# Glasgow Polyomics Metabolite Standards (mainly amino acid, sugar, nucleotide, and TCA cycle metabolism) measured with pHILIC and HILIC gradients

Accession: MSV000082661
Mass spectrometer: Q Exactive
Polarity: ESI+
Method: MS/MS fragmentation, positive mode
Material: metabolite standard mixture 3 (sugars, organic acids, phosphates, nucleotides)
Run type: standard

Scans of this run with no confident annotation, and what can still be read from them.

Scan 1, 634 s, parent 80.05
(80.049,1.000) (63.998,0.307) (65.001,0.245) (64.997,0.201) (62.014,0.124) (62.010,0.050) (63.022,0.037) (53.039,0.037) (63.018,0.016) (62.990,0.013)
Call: By mass alone: 53.039 C4H5+.

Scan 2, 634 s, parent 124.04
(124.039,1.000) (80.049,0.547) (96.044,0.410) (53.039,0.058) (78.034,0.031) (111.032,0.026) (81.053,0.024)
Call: By mass alone: 96.044 C5H6NO+, 80.049 C5H6N+, 78.034 C5H4N+, 53.039 C4H5+.

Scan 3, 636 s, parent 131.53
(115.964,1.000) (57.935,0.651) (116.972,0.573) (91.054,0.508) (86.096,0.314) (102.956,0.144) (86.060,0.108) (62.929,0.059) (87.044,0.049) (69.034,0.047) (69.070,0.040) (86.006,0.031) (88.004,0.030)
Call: Unknown.

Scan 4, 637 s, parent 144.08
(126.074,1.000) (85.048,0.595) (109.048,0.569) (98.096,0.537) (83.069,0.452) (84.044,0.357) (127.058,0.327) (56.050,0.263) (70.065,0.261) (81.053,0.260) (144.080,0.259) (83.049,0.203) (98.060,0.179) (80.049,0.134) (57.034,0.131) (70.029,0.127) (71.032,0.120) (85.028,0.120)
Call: By mass alone: 85.028 C4H5O2+, 83.049 C5H7O+, 80.049 C5H6N+, 70.065 C4H8N+, 56.050 C3H6N+. Often a marker: 70.065 (proline immonium); isomers are possible.

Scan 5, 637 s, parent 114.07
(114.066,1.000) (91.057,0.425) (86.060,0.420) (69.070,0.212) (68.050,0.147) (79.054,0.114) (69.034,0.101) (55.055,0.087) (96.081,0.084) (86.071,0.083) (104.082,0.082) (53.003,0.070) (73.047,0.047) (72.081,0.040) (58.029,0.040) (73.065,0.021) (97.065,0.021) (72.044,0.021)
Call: Unassigned.

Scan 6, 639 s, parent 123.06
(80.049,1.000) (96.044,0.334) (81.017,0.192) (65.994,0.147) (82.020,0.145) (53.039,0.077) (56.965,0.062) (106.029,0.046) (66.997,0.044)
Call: Unassigned.

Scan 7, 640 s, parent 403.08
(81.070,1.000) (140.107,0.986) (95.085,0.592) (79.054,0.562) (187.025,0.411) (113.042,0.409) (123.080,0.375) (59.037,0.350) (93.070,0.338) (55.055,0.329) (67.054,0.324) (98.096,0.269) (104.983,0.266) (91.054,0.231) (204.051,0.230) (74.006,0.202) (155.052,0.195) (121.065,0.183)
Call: By mass alone: 140.107 C8H14NO+, 123.080 C8H11O+, 121.065 C8H9O+, 98.096 C6H12N+, 95.085 C7H11+, 93.070 C7H9+, 91.054 C7H7+, 81.070 C6H9+, 79.054 C6H7+, 67.054 C5H7+, 55.055 C4H7+. Often a marker: 91.054 (benzyl or tropylium); isomers are possible.

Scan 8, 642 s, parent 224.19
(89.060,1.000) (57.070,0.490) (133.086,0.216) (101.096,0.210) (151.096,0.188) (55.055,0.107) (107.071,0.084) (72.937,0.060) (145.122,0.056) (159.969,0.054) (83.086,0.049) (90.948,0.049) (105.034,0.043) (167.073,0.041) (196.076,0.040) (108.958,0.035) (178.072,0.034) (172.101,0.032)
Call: No confident match or formula.

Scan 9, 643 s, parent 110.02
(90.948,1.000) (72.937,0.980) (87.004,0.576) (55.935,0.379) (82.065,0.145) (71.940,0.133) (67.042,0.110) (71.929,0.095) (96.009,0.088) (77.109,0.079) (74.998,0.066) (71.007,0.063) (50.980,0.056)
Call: Likely inorganic or metal-containing ion. (p = 0.80)

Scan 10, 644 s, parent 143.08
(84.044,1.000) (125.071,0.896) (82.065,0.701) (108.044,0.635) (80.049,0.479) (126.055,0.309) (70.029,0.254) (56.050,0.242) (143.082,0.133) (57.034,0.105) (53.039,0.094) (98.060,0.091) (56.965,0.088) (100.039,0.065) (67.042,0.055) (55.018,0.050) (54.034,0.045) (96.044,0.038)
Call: By mass alone: 126.055 C6H8NO2+, 125.071 C6H9N2O+, 100.039 C4H6NO2+, 98.060 C5H8NO+, 84.044 C4H6NO+, 82.065 C5H8N+, 80.049 C5H6N+, 70.029 C3H4NO+, 57.034 C3H5O+, 56.050 C3H6N+, 53.039 C4H5+. Often a marker: 84.044 (glutamate or glutamine fragment); isomers are possible.

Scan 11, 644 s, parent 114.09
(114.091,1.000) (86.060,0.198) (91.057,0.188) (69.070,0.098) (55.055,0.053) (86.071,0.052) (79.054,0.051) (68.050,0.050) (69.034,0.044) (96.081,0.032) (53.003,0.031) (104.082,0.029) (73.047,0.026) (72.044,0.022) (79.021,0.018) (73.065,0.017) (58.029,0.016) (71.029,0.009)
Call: By mass alone: 96.081 C6H10N+, 86.071 C3H8N3+, 86.060 C4H8NO+, 73.065 C4H9O+, 72.044 C3H6NO+, 69.070 C5H9+, 69.034 C4H5O+, 68.050 C4H6N+, 58.029 C2H4NO+, 55.055 C4H7+.

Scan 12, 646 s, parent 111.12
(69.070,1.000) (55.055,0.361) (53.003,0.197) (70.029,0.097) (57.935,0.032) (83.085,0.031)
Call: No annotation.

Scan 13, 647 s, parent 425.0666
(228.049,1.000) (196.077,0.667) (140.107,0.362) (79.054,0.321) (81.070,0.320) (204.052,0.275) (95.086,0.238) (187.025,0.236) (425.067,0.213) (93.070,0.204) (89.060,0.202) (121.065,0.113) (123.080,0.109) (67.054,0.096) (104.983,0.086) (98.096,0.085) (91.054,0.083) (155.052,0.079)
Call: By mass alone: 140.107 C8H14NO+, 123.080 C8H11O+, 121.065 C8H9O+, 98.096 C6H12N+, 95.086 C7H11+, 93.070 C7H9+, 91.054 C7H7+, 89.060 C4H9O2+, 81.070 C6H9+, 79.054 C6H7+, 67.054 C5H7+. Often a marker: 89.060 (polyethylene glycol unit); isomers are possible.

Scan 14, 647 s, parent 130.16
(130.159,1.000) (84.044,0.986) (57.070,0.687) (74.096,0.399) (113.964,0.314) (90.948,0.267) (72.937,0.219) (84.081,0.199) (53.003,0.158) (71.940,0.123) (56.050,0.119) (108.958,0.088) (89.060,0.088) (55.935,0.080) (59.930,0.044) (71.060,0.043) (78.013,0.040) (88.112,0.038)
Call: By mass alone: 74.096 C4H12N+, 57.070 C4H9+.

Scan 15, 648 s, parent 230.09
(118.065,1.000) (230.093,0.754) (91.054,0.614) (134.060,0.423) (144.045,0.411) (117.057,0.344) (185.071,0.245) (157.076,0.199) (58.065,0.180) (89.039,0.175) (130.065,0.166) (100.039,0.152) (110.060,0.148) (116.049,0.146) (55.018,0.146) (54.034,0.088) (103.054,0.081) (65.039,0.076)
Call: By mass alone: 130.065 C9H8N+, 118.065 C8H8N+, 116.049 C8H6N+, 110.060 C6H8NO+, 103.054 C8H7+, 100.039 C4H6NO2+, 91.054 C7H7+, 89.039 C7H5+, 65.039 C5H5+, 58.065 C3H8N+, 55.018 C3H3O+, 54.034 C3H4N+. Often a marker: 130.065 (indole methylene), 91.054 (benzyl or tropylium); isomers are possible.

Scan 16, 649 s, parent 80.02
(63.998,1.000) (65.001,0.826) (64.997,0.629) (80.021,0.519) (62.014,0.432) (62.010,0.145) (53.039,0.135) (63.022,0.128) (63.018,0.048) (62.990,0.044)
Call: No annotation.

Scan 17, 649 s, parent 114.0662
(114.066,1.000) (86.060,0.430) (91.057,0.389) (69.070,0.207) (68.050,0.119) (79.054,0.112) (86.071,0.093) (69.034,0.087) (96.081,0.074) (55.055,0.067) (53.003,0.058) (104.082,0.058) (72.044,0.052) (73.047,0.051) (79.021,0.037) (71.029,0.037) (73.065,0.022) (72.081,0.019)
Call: By mass alone: 86.071 C3H8N3+, 86.060 C4H8NO+, 73.065 C4H9O+, 72.044 C3H6NO+, 69.070 C5H9+, 69.034 C4H5O+, 68.050 C4H6N+, 55.055 C4H7+.

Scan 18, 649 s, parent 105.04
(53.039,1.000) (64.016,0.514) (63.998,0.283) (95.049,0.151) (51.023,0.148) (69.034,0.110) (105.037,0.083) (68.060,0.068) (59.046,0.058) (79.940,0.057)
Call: No confident match or formula.

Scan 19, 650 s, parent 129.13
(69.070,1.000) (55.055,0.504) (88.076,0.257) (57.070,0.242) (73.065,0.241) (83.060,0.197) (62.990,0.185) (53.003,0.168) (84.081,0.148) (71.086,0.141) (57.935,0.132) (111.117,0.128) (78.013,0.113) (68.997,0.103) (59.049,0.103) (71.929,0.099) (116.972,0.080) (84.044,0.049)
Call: No confident match or formula.

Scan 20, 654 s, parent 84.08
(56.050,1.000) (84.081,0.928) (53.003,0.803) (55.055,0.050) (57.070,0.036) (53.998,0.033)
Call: By mass alone: 56.050 C3H6N+, 55.055 C4H7+.

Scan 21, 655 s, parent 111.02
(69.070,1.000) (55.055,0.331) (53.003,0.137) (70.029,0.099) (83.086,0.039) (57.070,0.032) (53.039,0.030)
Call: No confident match or formula.

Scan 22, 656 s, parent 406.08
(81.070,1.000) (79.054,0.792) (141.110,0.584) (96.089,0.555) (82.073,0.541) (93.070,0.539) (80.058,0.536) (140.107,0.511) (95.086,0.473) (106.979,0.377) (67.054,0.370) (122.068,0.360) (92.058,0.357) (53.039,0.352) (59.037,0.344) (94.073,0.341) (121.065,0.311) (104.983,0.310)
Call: By mass alone: 140.107 C8H14NO+, 121.065 C8H9O+, 95.086 C7H11+, 93.070 C7H9+, 81.070 C6H9+, 79.054 C6H7+, 67.054 C5H7+, 53.039 C4H5+.

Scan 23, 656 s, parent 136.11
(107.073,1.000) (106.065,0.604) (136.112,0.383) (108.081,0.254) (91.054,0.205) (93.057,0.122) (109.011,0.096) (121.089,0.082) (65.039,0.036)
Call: No confident match or formula.

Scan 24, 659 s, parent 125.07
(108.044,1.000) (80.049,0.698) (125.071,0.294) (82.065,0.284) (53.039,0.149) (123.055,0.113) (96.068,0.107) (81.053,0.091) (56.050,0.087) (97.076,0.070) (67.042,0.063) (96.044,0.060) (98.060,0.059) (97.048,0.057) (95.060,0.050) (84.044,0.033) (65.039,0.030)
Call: By mass alone: 123.055 C6H7N2O+, 108.044 C6H6NO+, 98.060 C5H8NO+, 97.076 C5H9N2+, 96.044 C5H6NO+, 82.065 C5H8N+, 80.049 C5H6N+, 56.050 C3H6N+, 53.039 C4H5+.

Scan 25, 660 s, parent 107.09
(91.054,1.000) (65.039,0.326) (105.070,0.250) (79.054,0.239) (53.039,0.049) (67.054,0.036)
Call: No confident match or formula.
